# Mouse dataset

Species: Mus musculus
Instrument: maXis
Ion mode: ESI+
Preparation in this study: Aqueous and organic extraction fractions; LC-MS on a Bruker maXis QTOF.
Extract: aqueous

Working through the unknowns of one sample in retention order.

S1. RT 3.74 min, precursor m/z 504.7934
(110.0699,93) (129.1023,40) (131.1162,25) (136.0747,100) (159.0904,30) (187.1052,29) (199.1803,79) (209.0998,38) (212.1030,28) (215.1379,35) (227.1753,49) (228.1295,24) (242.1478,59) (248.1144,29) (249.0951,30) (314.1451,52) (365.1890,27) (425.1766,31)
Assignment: Fragments with one fitting formula: 159.0904 C10H11N2+, 110.0699 C5H8N3+. Possible markers: 159.0904 (tryptophan immonium), 110.0699 (histidine immonium). No confident formula. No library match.

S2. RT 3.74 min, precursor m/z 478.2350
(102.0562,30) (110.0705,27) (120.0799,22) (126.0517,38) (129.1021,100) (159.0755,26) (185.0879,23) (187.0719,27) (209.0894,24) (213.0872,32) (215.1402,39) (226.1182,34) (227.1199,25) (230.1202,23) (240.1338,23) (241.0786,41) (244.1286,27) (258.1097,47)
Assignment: Fragments with one fitting formula: 159.0755 C6H11N2O3+, 120.0799 C8H10N+, 110.0705 C5H8N3+. Possible markers: 120.0799 (phenylalanine immonium), 110.0705 (histidine immonium). No confident formula. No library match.

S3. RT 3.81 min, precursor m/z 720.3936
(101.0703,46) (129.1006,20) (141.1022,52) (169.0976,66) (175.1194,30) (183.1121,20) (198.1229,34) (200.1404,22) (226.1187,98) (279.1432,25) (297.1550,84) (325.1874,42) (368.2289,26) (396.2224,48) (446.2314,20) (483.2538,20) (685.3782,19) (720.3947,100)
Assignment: Fragments with one fitting formula: 141.1022 C7H13N2O+, 101.0703 C4H9N2O+. No confident formula. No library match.

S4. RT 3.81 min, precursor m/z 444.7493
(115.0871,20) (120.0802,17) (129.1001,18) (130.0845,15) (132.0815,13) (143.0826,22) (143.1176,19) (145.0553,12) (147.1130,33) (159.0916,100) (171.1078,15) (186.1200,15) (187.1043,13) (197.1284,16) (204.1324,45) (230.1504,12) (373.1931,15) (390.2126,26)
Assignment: Fragments with one fitting formula: 143.1176 C7H15N2O+, 120.0802 C8H10N+. Possible markers: 120.0802 (phenylalanine immonium). No confident formula. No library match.

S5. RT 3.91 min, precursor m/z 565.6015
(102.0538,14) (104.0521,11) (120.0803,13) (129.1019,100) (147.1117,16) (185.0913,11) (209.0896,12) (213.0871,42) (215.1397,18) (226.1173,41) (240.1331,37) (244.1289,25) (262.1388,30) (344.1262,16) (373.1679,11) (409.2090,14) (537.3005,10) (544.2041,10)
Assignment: Fragments with one fitting formula: 147.1117 C6H15N2O2+, 120.0803 C8H10N+, 102.0538 C4H8NO2+. No confident formula. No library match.

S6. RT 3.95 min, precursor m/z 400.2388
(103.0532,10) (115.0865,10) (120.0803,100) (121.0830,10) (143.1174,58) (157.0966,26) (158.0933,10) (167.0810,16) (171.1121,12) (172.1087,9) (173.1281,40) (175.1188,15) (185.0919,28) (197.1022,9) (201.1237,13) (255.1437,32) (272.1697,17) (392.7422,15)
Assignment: Fragments with one fitting formula: 157.0966 C7H13N2O2+, 143.1174 C7H15N2O+, 120.0803 C8H10N+, 115.0865 C5H11N2O+, 103.0532 C8H7+. Possible markers: 120.0803 (phenylalanine immonium). No confident formula. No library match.

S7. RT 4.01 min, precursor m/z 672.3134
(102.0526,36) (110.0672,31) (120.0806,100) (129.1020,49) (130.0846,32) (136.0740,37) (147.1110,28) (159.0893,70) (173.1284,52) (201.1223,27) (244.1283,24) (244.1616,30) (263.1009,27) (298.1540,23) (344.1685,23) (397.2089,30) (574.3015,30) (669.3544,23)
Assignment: Fragments with one fitting formula: 120.0806 C8H10N+. Possible markers: 120.0806 (phenylalanine immonium). No confident formula. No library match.

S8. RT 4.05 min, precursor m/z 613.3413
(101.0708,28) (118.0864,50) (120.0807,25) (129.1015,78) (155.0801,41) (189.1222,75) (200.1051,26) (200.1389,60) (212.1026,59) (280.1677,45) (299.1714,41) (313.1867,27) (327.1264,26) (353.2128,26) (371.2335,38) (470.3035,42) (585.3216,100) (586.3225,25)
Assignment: Fragments with one fitting formula: 120.0807 C8H10N+, 118.0864 C5H12NO2+, 101.0708 C4H9N2O+. Possible markers: 120.0807 (phenylalanine immonium). No confident formula. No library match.

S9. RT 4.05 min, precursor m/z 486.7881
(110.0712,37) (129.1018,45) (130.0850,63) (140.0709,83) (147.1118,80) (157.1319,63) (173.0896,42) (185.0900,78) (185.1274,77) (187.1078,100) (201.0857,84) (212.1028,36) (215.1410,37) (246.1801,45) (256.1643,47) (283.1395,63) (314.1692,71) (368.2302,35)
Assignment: Fragments with one fitting formula: 147.1118 C6H15N2O2+. No confident formula. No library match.

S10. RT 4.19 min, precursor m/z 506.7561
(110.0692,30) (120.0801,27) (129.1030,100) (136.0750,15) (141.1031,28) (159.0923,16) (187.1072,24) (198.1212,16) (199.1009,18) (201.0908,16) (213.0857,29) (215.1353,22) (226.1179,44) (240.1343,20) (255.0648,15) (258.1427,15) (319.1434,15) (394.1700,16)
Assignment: Fragments with one fitting formula: 120.0801 C8H10N+. Possible markers: 120.0801 (phenylalanine immonium). No confident formula. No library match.

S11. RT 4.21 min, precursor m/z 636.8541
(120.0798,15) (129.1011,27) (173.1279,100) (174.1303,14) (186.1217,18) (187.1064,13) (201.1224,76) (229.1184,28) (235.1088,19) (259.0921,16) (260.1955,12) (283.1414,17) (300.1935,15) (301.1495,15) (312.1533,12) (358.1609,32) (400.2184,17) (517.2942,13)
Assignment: Fragments with one fitting formula: 120.0798 C8H10N+. Possible markers: 120.0798 (phenylalanine immonium). No confident formula. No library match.

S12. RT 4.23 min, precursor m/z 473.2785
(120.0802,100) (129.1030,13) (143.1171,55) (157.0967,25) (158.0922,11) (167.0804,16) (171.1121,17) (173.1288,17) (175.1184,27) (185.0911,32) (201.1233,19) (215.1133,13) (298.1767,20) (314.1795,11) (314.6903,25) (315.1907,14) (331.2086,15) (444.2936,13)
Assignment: Fragments with one fitting formula: 120.0802 C8H10N+. Possible markers: 120.0802 (phenylalanine immonium). No confident formula. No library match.

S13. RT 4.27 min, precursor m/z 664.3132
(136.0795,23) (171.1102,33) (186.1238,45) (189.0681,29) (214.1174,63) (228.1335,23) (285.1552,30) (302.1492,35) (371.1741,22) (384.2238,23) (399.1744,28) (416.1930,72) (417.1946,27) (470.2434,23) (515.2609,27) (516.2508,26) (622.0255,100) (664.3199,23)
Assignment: No confident formula. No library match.

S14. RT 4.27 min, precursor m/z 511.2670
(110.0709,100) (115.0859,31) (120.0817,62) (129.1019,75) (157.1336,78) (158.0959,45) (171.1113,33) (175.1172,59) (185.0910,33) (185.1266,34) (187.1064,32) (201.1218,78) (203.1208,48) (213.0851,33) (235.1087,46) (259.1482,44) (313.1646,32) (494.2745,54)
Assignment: Fragments with one fitting formula: 158.0959 C11H12N+, 157.1336 C8H17N2O+, 115.0859 C5H11N2O+. No confident formula. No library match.

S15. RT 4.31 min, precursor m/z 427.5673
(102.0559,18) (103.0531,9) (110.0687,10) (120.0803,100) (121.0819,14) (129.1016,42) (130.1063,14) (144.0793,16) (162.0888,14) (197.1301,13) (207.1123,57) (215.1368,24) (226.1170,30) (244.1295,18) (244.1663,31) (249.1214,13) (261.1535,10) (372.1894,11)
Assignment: Fragments with one fitting formula: 144.0793 C10H10N+, 120.0803 C8H10N+, 103.0531 C8H7+. Possible markers: 120.0803 (phenylalanine immonium). No confident formula. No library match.

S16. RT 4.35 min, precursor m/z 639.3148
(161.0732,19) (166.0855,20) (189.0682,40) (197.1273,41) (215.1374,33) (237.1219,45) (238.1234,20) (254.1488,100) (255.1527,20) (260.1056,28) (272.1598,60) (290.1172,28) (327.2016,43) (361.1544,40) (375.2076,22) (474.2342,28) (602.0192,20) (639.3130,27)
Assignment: Ion C29H47N6O8S+, likely [M+H]+ of C29H46N6O8S; structure open. Class: Carboxylic acids and derivatives.
Peak assignments: 639.3130 = precursor | 375.2076 = C21H31N2O2S+ | 272.1598 = C12H22N3O4+ | 254.1488 = C12H20N3O3+ | 237.1219 = C12H17N2O3+ | 215.1374 = C10H19N2O3+ | 197.1273 = C10H17N2O2+ | 166.0855 = C9H12NO2+ | 161.0732 = C6H13N2OS+

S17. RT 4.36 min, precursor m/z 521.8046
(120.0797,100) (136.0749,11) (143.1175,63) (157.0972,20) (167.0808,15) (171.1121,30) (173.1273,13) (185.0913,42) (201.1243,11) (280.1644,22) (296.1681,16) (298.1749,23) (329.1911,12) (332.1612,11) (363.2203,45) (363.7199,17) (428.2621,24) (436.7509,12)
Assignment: Fragments with one fitting formula: 143.1175 C7H15N2O+, 120.0797 C8H10N+. Possible markers: 120.0797 (phenylalanine immonium). No confident formula. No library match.

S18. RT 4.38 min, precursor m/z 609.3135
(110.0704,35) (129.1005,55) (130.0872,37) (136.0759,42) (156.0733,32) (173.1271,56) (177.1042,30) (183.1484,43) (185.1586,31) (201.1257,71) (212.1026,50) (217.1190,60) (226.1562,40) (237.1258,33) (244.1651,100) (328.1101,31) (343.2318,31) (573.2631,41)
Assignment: Fragments with one fitting formula: 136.0759 C8H10NO+, 110.0704 C5H8N3+. Possible markers: 136.0759 (tyrosine immonium), 110.0704 (histidine immonium). No confident formula. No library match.

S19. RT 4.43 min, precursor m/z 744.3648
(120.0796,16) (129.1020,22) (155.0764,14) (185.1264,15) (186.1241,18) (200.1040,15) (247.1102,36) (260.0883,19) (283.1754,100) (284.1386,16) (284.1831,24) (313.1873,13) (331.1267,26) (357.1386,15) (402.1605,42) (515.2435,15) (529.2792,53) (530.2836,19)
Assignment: Fragments with one fitting formula: 120.0796 C8H10N+. Possible markers: 120.0796 (phenylalanine immonium). No confident formula. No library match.

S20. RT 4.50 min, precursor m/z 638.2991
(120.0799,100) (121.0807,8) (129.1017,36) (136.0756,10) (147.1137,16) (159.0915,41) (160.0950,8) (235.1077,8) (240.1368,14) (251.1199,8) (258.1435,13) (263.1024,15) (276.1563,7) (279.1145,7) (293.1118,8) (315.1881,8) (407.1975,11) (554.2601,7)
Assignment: Fragments with one fitting formula: 136.0756 C8H10NO+, 120.0799 C8H10N+. Possible markers: 120.0799 (phenylalanine immonium). No confident formula. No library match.

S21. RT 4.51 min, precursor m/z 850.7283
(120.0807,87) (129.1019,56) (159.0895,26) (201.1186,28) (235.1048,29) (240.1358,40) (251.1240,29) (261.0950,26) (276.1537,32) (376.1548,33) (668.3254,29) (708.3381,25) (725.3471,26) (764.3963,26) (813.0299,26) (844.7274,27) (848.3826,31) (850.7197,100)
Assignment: Fragments with one fitting formula: 120.0807 C8H10N+. Possible markers: 120.0807 (phenylalanine immonium). No confident formula. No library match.

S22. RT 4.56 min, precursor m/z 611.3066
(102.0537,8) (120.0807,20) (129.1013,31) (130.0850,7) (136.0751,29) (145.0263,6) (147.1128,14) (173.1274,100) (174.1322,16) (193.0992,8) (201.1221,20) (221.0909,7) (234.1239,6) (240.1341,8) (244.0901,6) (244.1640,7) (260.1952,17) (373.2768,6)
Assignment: Fragments with one fitting formula: 120.0807 C8H10N+, 102.0537 C4H8NO2+. Possible markers: 120.0807 (phenylalanine immonium). No confident formula. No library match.

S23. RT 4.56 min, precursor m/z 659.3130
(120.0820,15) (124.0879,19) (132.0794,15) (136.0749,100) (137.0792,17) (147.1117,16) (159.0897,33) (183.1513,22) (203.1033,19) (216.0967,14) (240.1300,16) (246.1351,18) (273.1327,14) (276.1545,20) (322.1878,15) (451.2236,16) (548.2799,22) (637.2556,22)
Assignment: Fragments with one fitting formula: 147.1117 C6H15N2O2+, 132.0794 C9H10N+. No confident formula. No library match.

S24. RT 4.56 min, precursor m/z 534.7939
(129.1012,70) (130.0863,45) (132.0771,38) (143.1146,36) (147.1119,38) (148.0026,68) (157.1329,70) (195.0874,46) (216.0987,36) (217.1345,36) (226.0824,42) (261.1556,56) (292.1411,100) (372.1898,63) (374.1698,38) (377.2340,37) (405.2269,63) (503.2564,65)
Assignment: Fragments with one fitting formula: 147.1119 C6H15N2O2+, 130.0863 C6H12NO2+. No confident formula. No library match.

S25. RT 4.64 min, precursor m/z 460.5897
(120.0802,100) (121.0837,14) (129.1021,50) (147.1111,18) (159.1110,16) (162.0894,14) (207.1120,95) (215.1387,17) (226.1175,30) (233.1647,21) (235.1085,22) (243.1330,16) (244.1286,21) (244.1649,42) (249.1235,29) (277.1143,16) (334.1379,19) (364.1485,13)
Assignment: Fragments with one fitting formula: 120.0802 C8H10N+. Possible markers: 120.0802 (phenylalanine immonium). No confident formula. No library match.
